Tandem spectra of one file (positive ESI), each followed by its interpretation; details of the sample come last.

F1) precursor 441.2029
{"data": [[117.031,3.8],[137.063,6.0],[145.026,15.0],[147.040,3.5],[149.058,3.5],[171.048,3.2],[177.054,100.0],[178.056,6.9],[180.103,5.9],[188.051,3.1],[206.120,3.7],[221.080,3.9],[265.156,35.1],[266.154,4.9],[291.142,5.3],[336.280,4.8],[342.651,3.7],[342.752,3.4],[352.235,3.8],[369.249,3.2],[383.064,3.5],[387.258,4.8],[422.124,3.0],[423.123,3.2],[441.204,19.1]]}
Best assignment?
[M+H]+ of C24H28N2O6; probably Diferuloyl putrescine, COc1cc(C=CC(=O)NCCCCNC(=O)C=Cc2ccc(O)c(OC)c2)ccc1O or a near isomer. Eluted at 210 s.
Ranked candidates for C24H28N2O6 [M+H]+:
Diferuloyl putrescine, COc1cc(C=CC(=O)NCCCCNC(=O)C=Cc2ccc(O)c(OC)c2)ccc1O (0.45)
COc1ccc(C=CC(=O)NCCCCNC(=O)C=Cc2ccc(OC)c(O)c2)cc1O (0.12)
none of these (0.43)

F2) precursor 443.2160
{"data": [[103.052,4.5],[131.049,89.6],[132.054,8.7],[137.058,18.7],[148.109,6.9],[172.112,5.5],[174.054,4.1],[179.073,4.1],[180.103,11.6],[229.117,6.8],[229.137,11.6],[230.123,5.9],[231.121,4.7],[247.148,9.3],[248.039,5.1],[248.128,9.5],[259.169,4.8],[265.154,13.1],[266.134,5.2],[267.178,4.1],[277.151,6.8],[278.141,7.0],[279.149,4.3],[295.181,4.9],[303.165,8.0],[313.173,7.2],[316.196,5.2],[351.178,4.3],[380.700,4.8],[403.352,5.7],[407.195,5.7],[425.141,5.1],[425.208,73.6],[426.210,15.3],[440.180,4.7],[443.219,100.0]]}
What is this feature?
Best ion formula, uncertain: C24H31N2O6+. Eluted at 206 s.

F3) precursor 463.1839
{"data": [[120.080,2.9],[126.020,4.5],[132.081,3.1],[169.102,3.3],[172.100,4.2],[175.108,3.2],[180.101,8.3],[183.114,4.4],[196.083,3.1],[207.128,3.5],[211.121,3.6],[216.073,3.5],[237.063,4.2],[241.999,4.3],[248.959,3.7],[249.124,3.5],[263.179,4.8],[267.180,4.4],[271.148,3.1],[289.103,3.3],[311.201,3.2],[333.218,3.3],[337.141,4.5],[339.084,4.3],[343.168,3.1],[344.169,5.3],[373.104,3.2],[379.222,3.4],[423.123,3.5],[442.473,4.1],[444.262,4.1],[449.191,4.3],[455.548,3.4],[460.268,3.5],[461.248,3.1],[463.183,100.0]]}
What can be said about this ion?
Tentatively Diferuloyl putrescine, COc1cc(C=CC(=O)NCCCCNC(=O)C=Cc2ccc(O)c(OC)c2)ccc1O (C24H28N2O6, [M+Na]+). Likely class: Cinnamic acids and derivatives. This scan alone may not settle the call. Eluted at 209 s.
Ranked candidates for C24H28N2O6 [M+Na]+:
Diferuloyl putrescine, COc1cc(C=CC(=O)NCCCCNC(=O)C=Cc2ccc(O)c(OC)c2)ccc1O (0.66)
COc1ccc(C=CC(=O)NCCCCNC(=O)C=Cc2ccc(OC)c(O)c2)cc1O (0.06)
none of these (0.28)

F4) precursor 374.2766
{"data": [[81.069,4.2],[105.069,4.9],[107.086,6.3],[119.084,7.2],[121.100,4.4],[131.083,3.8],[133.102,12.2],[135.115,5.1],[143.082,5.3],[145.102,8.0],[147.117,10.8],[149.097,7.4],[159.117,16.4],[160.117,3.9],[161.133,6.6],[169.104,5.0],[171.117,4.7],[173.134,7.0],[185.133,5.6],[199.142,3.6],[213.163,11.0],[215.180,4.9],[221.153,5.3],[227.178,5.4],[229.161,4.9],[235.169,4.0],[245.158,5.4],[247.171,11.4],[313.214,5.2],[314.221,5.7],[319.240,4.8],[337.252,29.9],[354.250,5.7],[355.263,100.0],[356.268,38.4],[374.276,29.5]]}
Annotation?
Small ions: 161.133 C12H17+, 159.117 C12H15+, 147.117 C11H15+, 133.102 C10H13+, 107.086 C8H11+. Formula: undetermined. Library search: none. Eluted at 221 s.

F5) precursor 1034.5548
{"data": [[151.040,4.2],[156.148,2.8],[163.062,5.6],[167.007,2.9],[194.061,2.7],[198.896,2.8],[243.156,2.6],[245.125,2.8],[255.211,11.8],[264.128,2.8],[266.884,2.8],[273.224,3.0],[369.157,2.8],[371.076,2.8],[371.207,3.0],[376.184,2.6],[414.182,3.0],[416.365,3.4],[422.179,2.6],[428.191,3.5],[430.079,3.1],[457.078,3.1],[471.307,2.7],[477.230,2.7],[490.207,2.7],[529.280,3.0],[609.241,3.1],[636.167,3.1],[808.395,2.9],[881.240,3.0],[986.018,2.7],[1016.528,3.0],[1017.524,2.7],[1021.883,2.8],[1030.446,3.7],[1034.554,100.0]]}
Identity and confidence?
Mass differences fit NH3 to 1017.524. [M+H]+ of C50H83NO21; a weak lead is Tomatine, CC1CCC2(NC1)OC1CC3C4CCC5CC(OC6OC(CO)C(OC7OC(CO)C(O)C(OC8OCC(O)C(O)C8O)C7OC7OC(CO)C(O)C(O)C7O)C(O)C6O)CCC5(C)C4CCC3(C)C1C2C or something close to it. Eluted at 211 s.
Ranked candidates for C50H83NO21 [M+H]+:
Tomatine, CC1CCC2(NC1)OC1CC3C4CCC5CC(OC6OC(CO)C(OC7OC(CO)C(O)C(OC8OCC(O)C(O)C8O)C7OC7OC(CO)C(O)C(O)C7O)C(O)C6O)CCC5(C)C4CCC3(C)C1C2C (0.66)
CC1CCC2(NC1)OC1CC3C4CCC5CC(OC6OC(CO)C(OC7OC(CO)C(OC8OCC(O)C(O)C8O)C(O)C7OC7OC(CO)C(O)C(O)C7O)C(O)C6O)CCC5(C)C4CCC3(C)C1C2C (0.12)
CC1CCC2(NC1)OC1CC3C4CCC5CC(OC6OC(CO)C(OC7OC(CO)C(O)C(OC8OCC(O)C(O)C8O)C7O)C(O)C6OC6OC(CO)C(O)C(O)C6O)CCC5(C)C4CCC3(C)C1C2C (0.04)
CC1CCC2(NC1)OC1CC3C4CCC5CC(OC6OC(CO)C(OC7OC(CO)C(O)C(O)C7OC7OC(CO)C(O)C(O)C7O)C(OC7OCC(O)C(O)C7O)C6O)CCC5(C)C4CCC3(C)C1C2C (0.04)
none of these (0.14)

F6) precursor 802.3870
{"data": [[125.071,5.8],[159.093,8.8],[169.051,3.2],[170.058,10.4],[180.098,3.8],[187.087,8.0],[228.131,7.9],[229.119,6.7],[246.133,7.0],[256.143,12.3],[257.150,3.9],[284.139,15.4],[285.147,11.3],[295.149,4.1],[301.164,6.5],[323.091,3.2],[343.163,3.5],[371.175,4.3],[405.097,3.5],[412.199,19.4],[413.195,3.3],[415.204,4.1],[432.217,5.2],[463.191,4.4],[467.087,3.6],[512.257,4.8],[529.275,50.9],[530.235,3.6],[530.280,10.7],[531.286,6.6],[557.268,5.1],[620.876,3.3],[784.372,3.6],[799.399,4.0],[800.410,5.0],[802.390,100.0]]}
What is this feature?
Likely formula C40H51N9O9 ([M+H]+, ion C40H52N9O9+). Likely class: Carboxylic acids and derivatives. This scan alone may not settle the call. Eluted at 210 s.
Ranked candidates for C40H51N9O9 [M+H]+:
CC(C)C(NC(=O)C(CCC(N)=O)NC(=O)C(Cc1c[nH]c2ccccc12)NC(=O)C1CCCN1C(=O)C(Cc1c[nH]c2ccccc12)NC(=O)C(N)CO)C(=O)O (in silico) (0.14)
none of these (0.86)

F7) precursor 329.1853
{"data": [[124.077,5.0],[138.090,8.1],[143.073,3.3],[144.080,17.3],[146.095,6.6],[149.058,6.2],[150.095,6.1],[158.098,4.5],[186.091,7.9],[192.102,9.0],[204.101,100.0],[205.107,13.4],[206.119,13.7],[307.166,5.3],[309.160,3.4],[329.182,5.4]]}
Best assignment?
Likely formula C19H24N2O3 ([M+H]+, ion C19H25N2O3+). Eluted at 214 s.
Ranked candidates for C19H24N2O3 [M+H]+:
CC(C)(C)c1cnc(CN2CCC(CC(=O)O)c3ccccc32)o1 (in silico) (0.07)
CC(C)(C)c1coc(CN2CCC(CC(=O)O)c3ccccc32)n1 (in silico) (0.06)
none of these (0.87)

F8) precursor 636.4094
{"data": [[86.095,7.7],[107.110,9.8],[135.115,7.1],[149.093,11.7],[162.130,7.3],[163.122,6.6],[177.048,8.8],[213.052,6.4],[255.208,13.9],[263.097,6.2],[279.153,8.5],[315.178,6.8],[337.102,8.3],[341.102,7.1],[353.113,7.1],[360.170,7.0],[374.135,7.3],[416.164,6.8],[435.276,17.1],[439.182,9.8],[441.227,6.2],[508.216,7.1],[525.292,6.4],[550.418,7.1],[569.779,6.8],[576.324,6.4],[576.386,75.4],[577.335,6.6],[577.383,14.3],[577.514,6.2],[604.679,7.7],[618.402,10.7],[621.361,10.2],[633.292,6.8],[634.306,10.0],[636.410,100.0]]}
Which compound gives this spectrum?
Mass differences fit C2H4O2 to 576.386. Likely formula C35H57NO9 ([M+H]+, ion C35H58NO9+). Likely class: Steroids and steroid derivatives. This scan alone may not settle the call. Eluted at 208 s.
Ranked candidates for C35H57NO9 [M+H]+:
CC(=O)OC1CC(C)CNC12OC1CC3C4CCC5CC(OC6OC(CO)C(O)C(O)C6O)CCC5(C)C4CCC3(C)C1C2C (in silico) (0.15)
none of these (0.85)

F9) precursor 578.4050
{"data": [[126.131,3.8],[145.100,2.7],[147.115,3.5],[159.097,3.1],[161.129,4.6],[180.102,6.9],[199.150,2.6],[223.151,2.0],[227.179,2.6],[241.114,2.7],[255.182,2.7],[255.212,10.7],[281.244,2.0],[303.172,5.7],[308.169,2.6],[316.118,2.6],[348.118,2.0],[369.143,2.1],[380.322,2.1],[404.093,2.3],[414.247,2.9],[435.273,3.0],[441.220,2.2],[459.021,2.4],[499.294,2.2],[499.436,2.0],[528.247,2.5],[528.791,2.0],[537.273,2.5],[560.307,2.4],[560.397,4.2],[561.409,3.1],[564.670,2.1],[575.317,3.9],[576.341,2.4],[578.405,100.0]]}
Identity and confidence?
Mass differences fit H2O to 560.397. Fragment formulas: 560.397 C33H54NO6+, 303.172 C22H23O+, 180.102 C10H14NO2+. Best ion formula, uncertain: C33H56NO7+. Eluted at 210 s.

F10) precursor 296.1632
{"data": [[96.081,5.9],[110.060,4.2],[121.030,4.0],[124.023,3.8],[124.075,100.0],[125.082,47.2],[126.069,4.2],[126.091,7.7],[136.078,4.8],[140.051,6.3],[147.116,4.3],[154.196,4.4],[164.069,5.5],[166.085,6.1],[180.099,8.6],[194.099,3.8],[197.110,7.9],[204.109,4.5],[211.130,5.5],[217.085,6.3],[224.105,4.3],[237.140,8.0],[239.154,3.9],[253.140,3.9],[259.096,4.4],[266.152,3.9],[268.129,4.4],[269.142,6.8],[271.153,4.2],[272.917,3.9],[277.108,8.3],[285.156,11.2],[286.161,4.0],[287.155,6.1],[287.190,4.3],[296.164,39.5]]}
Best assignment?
Best ion formula, uncertain: C19H22NO2+. This scan alone may not settle the call. Eluted at 219 s.

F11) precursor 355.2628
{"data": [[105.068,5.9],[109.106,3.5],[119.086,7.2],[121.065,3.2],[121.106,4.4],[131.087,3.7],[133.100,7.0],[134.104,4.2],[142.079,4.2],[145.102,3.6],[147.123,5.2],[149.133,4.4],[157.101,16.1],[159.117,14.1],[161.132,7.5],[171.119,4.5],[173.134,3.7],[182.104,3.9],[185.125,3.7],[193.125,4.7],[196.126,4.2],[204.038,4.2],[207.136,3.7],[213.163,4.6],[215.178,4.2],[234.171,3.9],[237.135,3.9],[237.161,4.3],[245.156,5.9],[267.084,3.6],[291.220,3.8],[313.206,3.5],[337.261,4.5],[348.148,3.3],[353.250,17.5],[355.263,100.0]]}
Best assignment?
Composition C24H35O2+; not identified further. This scan alone may not settle the call. Eluted at 220 s.

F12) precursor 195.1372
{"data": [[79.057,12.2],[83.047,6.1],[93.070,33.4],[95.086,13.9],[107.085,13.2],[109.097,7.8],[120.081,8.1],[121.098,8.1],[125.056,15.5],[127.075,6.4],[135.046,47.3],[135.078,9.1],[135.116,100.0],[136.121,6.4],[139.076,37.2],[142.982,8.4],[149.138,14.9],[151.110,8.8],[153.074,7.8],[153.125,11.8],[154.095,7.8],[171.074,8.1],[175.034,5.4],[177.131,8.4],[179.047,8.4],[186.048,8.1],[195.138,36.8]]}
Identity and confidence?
Mass differences fit C2H4O2 to 135.116. Composition C12H19O2+; not identified further. This scan alone may not settle the call. Eluted at 214 s.

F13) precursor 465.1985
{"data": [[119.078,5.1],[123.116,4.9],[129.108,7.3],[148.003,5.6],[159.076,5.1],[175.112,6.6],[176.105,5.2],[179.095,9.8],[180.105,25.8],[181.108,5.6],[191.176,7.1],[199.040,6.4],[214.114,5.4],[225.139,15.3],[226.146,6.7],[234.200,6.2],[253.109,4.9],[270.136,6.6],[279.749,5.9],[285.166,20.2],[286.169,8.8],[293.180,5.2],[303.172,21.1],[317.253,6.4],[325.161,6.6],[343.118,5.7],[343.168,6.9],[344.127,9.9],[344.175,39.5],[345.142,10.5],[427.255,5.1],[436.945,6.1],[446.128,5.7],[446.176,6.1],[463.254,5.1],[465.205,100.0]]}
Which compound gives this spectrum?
Small ions: 159.076 C6H11N2O3+. Formula: undetermined. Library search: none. Eluted at 207 s.

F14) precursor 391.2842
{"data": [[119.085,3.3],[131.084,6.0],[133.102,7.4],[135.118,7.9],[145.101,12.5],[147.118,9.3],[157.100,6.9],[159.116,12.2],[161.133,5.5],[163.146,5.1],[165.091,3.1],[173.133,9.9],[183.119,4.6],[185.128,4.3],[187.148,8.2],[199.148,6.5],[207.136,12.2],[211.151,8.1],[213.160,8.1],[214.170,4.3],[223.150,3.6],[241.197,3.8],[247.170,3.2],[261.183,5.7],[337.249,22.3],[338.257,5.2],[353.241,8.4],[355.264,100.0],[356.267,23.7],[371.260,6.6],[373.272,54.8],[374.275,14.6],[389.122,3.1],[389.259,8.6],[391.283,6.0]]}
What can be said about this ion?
Mass differences fit H2O to 373.272, 2 H2O to 355.264. [M+H]+ of C24H38O4; a weak lead is 3a,7k-chenodeoxy-cholic-acid, CC(CCC(=O)O)C1CCC2C3C(=O)CC4CC(O)CCC4(C)C3CCC12C or something close to it. Eluted at 220 s.
Ranked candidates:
3a,7k-chenodeoxy-cholic-acid, CC(CCC(=O)O)C1CCC2C3C(=O)CC4CC(O)CCC4(C)C3CCC12C as [M+H]+ (0.29)
3beta-Hydroxy-11-oxo-5beta-cholan-24-oic Acid, CC(CCC(=O)O)C1CCC2C3CCC4CC(O)CCC4(C)C3C(=O)CC12C as [M+H]+ (0.09)
CC(CCC(=O)O)C1CCC2C3CC(=O)C4CC(O)CCC4(C)C3CCC12C as [M+H]+ (0.08)
6a,12a-Dihydroxylithocholic acid, CC(CCC(=O)O)C1CCC2C3CC(O)C4CC(O)CCC4(C)C3CC(O)C12C as [M+H-H2O]+ (0.05)
CC(CCC(=O)O)C1CCC2C3CCC4CCCCC4(C)C3C(=O)C(O)C12C as [M+H]+ (0.03)
none of these (0.46)

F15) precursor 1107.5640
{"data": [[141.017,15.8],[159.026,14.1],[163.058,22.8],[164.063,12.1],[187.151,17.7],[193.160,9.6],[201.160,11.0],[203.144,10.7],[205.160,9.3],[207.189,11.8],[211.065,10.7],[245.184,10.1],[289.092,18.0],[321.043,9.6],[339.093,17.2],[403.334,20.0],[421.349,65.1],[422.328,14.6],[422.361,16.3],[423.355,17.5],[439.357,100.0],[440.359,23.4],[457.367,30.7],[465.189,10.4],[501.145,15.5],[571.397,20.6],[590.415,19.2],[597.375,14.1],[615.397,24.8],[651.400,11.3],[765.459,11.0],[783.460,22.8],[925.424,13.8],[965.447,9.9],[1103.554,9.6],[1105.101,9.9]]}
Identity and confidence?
Mass differences fit C12H20O10 to 783.460. [M+H]+ of C53H86O24; a weak lead is Soyasaponin A2, CC1(C)CC2C3=CCC4C5(C)CCC(OC6OC(C(=O)O)C(O)C(O)C6OC6OC(CO)C(O)C(O)C6O)C(C)(CO)C5CCC4(C)C3(C)CCC2(C)C(OC2OCC(O)C(OC3OC(CO)C(O)C(O)C3O)C2O)C1O or something close to it. Eluted at 207 s.
Ranked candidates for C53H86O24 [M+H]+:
Soyasaponin A2, CC1(C)CC2C3=CCC4C5(C)CCC(OC6OC(C(=O)O)C(O)C(O)C6OC6OC(CO)C(O)C(O)C6O)C(C)(CO)C5CCC4(C)C3(C)CCC2(C)C(OC2OCC(O)C(OC3OC(CO)C(O)C(O)C3O)C2O)C1O (0.63)
CC1(C)CC2C3=CCC4C5(C)CCC(OC6OC(C(=O)O)C(O)C(O)C6OC6OC(CO)C(O)C(O)C6O)C(C)(CO)C5CCC4(C)C3(C)CCC2(C)C(OC2OCC(O)C(O)C2OC2OC(CO)C(O)C(O)C2O)C1O (0.10)
CC1(C)CC2C3=CCC4C5(C)CCC(OC6OC(C(=O)O)C(O)C(O)C6OC6OC(CO)C(O)C(O)C6OC6OC(CO)C(O)C(O)C6O)C(C)(CO)C5CCC4(C)C3(C)CCC2(C)C(OC2OCC(O)C(O)C2O)C1O (0.05)
none of these (0.22)

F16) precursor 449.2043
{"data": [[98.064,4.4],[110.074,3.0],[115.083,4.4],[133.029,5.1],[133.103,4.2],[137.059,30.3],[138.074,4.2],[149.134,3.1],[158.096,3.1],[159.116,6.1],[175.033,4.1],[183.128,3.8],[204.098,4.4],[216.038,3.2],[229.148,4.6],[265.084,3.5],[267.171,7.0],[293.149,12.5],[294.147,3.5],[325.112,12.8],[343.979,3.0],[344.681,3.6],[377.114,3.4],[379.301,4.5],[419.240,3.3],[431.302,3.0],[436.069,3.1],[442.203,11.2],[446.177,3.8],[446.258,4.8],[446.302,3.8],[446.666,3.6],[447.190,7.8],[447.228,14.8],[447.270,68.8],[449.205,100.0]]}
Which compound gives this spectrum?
Best ion formula, uncertain: C24H30N2NaO5+. This ion alone may not settle the call. Eluted at 218 s.

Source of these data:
Species: Homo sapiens
MS platform: impact
Preparation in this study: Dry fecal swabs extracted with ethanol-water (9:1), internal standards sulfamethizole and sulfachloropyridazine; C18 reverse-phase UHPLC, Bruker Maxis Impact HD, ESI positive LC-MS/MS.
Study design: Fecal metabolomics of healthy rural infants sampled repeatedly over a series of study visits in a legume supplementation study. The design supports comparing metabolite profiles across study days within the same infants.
Material: feces
Time: day 2
Clinical group: healthy
Method: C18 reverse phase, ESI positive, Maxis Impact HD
Extract: ethanol-water (9:1)
Title: Malawi Legume Study
